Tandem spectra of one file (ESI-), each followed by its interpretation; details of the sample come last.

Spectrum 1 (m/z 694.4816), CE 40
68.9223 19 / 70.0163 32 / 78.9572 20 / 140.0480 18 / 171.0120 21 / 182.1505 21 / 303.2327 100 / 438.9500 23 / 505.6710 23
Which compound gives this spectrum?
Tentative composition C39H69NO7P-. Some main peaks are unassigned, so the spectrum may be mixed. RT = 5.9 min

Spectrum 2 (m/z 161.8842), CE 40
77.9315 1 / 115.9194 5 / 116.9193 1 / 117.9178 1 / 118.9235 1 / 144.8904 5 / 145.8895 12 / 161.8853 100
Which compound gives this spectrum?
Likely inorganic or metal-containing ion. Confidence 0.80. The spectrum may be mixed. RT = 5.9 min

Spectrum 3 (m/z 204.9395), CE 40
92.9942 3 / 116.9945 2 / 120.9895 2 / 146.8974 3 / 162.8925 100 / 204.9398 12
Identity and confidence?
Likely inorganic or metal-containing ion. Confidence 0.80. RT = 6.0 min

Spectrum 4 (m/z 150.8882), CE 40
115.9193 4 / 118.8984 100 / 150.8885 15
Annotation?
Likely inorganic or metal-containing ion. This scan alone may not settle the call. Confidence 0.78. RT = 6.0 min

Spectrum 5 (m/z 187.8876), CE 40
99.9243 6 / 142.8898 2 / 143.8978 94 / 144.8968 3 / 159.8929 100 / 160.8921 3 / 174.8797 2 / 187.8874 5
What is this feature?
Likely inorganic or metal-containing ion. Confidence 0.80. RT = 6.0 min

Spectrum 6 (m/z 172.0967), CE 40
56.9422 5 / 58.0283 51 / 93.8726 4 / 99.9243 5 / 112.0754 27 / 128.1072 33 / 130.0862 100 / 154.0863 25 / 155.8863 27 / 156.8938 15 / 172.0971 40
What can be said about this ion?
Composition C8H14NO3-; not identified further. RT = 6.0 min

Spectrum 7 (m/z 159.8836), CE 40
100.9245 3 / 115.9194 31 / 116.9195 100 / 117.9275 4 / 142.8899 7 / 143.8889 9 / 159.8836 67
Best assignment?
Likely inorganic or metal-containing ion. Confidence 0.80. The spectrum may be mixed. RT = 6.0 min

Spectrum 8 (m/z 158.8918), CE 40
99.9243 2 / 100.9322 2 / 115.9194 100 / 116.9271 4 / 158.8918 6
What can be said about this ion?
Likely inorganic or metal-containing ion. Confidence 0.80. The spectrum may be mixed. RT = 6.1 min

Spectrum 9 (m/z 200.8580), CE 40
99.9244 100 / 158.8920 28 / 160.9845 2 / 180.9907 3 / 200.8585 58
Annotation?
Likely inorganic or metal-containing ion. Confidence 0.80. RT = 6.2 min

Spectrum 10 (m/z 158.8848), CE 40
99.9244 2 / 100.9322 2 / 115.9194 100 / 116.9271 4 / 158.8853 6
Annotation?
Likely inorganic or metal-containing ion. Confidence 0.80. The spectrum may be mixed. RT = 6.2 min

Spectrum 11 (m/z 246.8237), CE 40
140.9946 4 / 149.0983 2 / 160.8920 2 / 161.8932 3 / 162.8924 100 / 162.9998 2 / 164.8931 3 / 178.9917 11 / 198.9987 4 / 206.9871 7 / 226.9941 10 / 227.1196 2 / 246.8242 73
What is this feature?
Likely inorganic or metal-containing ion. Confidence 0.80. RT = 6.2 min

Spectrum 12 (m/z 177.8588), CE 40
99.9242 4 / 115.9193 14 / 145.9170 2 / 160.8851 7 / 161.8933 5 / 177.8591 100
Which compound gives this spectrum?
Likely inorganic or metal-containing ion. Confidence 0.80. RT = 6.2 min

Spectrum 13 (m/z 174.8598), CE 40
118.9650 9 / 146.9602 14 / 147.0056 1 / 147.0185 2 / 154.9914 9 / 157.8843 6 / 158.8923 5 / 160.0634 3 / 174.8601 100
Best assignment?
Likely inorganic or metal-containing ion. Confidence 0.80. RT = 6.2 min

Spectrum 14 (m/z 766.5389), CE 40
59.0123 3 / 78.9575 19 / 168.0427 3 / 224.0699 4 / 255.2332 54 C16H31O2- / 256.2374 4 / 257.2402 4 / 259.2438 4 C19H31- / 303.2330 100 C20H31O2- / 328.2376 4 / 329.2406 3 / 330.2433 4 / 480.3096 8 C23H47NO7P- / 766.5399 14 precursor
Which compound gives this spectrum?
Tentatively CCC=CCC=CCC=CCC=CCCCCCCC(=O)OCC(COP(=O)(O)OCCN(C)C)OC(=O)CCCCCCCCCCCCCCC or a related isomer (C43H78NO8P, [M-H]-). Confidence 0.53. The spectrum may be mixed. RT = 6.4 min.
Candidates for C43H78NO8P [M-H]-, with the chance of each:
CCCCCC=CCC=CCC=CCC=CCCCC(=O)OC(COC(=O)CCCCCCCCCCCCCCC)COP(=O)(O)OCCN(C)C, p=0.17
CCC=CCC=CCC=CCC=CCCCCCCC(=O)OCC(COP(=O)(O)OCCN(C)C)OC(=O)CCCCCCCCCCCCCCC, p=0.06
none of these, p=0.77

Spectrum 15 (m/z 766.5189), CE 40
59.0122 4 / 78.9575 21 / 168.0423 5 C4H11NO4P- / 224.0698 2 / 255.2330 58 C16H31O2- / 256.2375 4 / 257.2402 4 / 258.2429 2 / 259.2430 4 C19H31- / 284.2465 2 / 303.2329 100 C20H31O2- / 328.2372 4 / 329.2415 6 / 330.2437 3 / 480.3099 7
Which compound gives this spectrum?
Tentative composition C46H73NO6P-. This ion alone may not settle the call. Confidence 0.84. The spectrum may be mixed. RT = 6.4 min

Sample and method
Source: Mus musculus
MS platform: Thermo Q Exactive Plus Orbitrap
Sample: material: heart; method: negative ion mode, reversed phase C18; time: 8 weeks post-surgery; treatment: transverse aortic constriction; genotype: cardiomyocyte-specific Fgf21 knockout (aMHC-Cre); chromatography: Reversed phase; ACQUITY UPLC CSH C18 (100 x 2.1mm,1.7um)
Study: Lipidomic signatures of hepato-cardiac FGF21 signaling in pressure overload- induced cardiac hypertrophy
